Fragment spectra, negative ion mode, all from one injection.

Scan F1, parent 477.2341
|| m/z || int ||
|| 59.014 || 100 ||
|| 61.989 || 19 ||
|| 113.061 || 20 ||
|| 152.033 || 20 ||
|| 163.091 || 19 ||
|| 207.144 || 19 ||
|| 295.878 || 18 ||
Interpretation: Tentative composition C22H37O11-. A better scan would help confirm this. The spectrum may be mixed. RT = 807 s Collision energy 30.
Annotated peaks: 59.014 C2H3O2-; 113.061 C6H9O2-

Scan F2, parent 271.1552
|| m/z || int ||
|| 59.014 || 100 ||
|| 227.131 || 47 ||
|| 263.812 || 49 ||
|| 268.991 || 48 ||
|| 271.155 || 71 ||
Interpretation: Tentative composition C14H23O5-. A better scan would help confirm this. The spectrum may be mixed. RT = 807 s Collision energy 30.

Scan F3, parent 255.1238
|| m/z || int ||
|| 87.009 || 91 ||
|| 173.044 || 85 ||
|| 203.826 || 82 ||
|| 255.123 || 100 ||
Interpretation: Tentative composition C13H19O5-. A better scan would help confirm this. The spectrum may be mixed. RT = 807 s Collision energy 30.

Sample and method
Sample origin: Caenorhabditis elegans
Instrument: Thermo Orbitrap ID-X Tribrid
Preparation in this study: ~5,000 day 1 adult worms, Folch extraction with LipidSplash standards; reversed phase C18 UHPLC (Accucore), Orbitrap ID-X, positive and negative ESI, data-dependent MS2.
Material: whole worms (day 1 adults)
Medium: NGM plates with OP50, 51 mM NaCl
Genotype: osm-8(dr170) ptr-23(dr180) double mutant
Time: day 1 adult
Method: negative mode lipidomics, C18
Dataset: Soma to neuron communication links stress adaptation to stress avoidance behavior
